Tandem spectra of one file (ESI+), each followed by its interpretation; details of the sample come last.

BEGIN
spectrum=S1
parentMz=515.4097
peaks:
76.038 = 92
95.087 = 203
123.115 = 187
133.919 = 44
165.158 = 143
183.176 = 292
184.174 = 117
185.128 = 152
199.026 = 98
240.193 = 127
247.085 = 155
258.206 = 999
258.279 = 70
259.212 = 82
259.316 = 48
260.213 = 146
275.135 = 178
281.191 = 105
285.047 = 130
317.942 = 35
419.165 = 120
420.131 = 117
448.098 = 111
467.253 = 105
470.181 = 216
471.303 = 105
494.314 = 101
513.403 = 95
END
Ion formula probably C28H55N2O6+. Retention 5.6 min.

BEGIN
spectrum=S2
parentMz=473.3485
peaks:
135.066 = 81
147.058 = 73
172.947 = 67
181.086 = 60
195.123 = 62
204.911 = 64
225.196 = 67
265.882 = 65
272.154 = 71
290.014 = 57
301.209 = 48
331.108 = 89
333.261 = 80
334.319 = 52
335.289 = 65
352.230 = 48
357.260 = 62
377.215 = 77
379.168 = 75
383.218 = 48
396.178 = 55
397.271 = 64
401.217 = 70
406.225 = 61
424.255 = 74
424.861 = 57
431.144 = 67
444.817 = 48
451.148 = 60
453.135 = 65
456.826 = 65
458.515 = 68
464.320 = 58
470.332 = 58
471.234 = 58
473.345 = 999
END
Ion formula probably C24H50NaO7+. This ion alone may not settle the call. Retention 6.7 min.

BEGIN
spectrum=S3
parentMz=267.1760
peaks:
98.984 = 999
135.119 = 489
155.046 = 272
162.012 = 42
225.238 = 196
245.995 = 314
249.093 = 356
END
Ion formula C12H28O4P+; adduct and structure open. A better scan would help confirm this. Retention 5.9 min.

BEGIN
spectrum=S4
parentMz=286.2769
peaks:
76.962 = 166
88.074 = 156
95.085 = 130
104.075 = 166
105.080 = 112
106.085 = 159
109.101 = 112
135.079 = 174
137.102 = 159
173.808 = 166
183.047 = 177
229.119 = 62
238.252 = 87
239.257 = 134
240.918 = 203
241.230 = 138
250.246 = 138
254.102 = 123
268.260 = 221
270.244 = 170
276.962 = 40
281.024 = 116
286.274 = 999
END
Fragment formulas: 270.244 C16H32NO2+, 106.085 C4H12NO2+. Ion C17H36NO2+, likely [M+H]+ of C17H35NO2; structure open. Some main peaks are unassigned, so the spectrum may be mixed. Retention 5.3 min.

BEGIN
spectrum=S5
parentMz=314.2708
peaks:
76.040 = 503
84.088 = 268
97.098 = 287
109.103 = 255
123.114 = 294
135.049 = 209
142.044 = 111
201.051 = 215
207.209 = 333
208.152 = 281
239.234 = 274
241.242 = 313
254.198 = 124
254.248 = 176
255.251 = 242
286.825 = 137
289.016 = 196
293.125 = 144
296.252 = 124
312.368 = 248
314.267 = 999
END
Precursor loses C2H4O2 to 254.248. Main product ions: 254.248 C16H32NO+, 76.040 C2H6NO2+. [M+H]+ of C18H35NO3; a weak lead is N-palmitoylglycine, CCCCCCCCCCCCCCCC(=O)NCC(=O)O or something close to it. Some main peaks are unassigned, so the spectrum may be mixed. Retention 6.8 min.

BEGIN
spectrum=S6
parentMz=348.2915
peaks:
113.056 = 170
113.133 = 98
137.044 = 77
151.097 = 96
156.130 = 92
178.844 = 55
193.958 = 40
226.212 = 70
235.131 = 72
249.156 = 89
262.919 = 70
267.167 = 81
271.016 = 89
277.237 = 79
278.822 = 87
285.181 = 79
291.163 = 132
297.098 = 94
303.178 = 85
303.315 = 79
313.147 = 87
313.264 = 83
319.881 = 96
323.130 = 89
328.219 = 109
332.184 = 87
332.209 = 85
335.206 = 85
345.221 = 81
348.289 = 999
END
Ion formula probably C20H39NNaO2+. This ion alone may not settle the call. Retention 7.0 min.

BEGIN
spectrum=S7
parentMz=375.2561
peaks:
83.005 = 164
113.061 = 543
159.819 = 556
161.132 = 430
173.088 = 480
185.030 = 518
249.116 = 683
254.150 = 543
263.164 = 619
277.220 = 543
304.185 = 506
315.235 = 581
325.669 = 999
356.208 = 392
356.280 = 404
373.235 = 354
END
Unassigned. Retention 6.7 min.

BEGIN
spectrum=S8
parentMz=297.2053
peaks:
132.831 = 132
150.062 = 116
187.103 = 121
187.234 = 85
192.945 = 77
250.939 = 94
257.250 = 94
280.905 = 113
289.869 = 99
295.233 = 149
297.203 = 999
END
Ion formula probably C15H30NaO4+. This ion alone may not settle the call. Retention 5.9 min.

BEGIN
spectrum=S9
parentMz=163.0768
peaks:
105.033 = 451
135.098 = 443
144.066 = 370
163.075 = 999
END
Ion C10H11O2+, likely [M+H]+ of C10H10O2; structure open. Retention 6.3 min.

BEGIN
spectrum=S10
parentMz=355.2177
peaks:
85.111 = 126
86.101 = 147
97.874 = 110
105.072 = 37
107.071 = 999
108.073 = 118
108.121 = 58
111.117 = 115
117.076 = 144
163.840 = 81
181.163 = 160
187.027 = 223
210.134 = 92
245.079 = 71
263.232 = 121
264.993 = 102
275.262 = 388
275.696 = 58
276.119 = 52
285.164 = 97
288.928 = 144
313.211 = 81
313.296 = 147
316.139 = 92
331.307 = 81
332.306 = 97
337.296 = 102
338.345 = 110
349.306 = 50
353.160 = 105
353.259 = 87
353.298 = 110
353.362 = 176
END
Ion formula probably C16H35O6S+. This ion alone may not settle the call. Some main peaks are unassigned, so the spectrum may be mixed. Retention 6.0 min.

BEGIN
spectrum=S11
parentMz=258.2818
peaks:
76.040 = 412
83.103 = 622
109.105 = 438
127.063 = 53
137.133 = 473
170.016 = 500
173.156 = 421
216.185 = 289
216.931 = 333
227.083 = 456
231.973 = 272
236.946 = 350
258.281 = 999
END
Unassigned. Retention 5.7 min.

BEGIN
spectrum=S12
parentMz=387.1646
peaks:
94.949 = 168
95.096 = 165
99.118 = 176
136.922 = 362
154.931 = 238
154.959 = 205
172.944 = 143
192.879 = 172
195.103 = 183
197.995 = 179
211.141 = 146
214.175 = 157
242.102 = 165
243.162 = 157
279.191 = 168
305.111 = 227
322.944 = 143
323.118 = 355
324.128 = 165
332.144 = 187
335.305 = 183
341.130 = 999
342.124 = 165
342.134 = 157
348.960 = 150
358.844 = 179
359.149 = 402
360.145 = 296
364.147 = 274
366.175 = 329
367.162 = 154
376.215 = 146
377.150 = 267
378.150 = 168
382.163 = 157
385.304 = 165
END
Unassigned. Retention 5.4 min.

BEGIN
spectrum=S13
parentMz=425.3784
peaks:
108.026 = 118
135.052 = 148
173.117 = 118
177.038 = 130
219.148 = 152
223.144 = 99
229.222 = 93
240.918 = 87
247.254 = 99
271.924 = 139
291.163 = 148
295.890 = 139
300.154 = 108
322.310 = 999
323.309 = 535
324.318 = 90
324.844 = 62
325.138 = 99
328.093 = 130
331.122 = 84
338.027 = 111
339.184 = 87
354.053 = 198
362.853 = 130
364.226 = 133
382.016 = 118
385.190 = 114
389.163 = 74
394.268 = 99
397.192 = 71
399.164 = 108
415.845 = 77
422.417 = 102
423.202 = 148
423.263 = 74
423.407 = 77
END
Fragment formulas: 322.310 C21H40NO+, 219.148 C13H19N2O+, 173.117 C9H17O3+. Ion formula probably C25H49N2O3+. Some main peaks are unassigned, so the spectrum may be mixed. Retention 6.0 min.

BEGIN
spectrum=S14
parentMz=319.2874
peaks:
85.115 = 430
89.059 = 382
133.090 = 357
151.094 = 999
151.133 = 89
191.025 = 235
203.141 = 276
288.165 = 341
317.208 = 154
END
Ion C18H39O4+, likely [M+H]+ of C18H38O4; structure open. Some main peaks are unassigned, so the spectrum may be mixed. Retention 6.1 min.

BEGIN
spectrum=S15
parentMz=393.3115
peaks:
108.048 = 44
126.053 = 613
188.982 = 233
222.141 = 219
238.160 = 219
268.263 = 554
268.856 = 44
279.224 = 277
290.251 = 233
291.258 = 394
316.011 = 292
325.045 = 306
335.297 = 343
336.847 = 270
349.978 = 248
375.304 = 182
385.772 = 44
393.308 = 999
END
[M+Na]+ of C21H42N2O3; a weak lead is Myristamidopropyl betaine, CCCCCCCCCCCCCC(=O)NCCC[N+](C)(C)CC(=O)[O-] or something close to it. Retention 5.3 min.

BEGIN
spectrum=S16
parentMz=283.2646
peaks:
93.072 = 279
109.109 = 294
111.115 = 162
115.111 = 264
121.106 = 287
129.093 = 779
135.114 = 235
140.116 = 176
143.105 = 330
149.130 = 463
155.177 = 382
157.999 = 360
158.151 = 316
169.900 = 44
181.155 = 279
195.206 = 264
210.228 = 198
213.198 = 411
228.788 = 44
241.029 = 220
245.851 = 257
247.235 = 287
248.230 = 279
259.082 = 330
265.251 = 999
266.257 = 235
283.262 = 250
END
Precursor loses H2O to 265.251. A weak lead: FA 18:1, C18H34O2, [M+H]+. Some main peaks are unassigned, so the spectrum may be mixed. Retention 7.9 min.

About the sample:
Sample origin: Homo sapiens
Acquired on: maXis
Run details: material: hand skin swab; method: C18 reverse phase, ESI positive, maXis; extract: ethanol-water (1:1); clinical group: healthy
Data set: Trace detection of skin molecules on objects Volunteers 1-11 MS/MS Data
